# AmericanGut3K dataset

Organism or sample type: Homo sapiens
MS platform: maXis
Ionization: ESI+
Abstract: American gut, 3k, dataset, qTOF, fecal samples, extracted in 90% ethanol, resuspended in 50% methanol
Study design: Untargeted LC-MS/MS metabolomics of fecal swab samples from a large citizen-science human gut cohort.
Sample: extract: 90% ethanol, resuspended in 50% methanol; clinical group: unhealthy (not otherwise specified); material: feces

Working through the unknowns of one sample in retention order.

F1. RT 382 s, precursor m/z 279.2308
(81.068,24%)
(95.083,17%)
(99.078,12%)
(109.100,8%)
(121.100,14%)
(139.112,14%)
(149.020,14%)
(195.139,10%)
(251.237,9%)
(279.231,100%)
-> The ion is C18H31O2+. A better scan would help confirm this.

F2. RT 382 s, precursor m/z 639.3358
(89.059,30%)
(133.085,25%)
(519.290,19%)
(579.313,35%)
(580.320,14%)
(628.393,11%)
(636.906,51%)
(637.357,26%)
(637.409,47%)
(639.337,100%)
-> Precursor loses C2H4O2 to 579.313. Fragments with one fitting formula: 89.059 C4H9O2+.

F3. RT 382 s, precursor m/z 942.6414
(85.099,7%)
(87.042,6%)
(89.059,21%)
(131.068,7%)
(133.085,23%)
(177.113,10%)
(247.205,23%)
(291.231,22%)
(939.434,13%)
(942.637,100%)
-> Fragments with one fitting formula: 89.059 C4H9O2+, 87.042 C4H7O2+, 85.099 C6H13+.
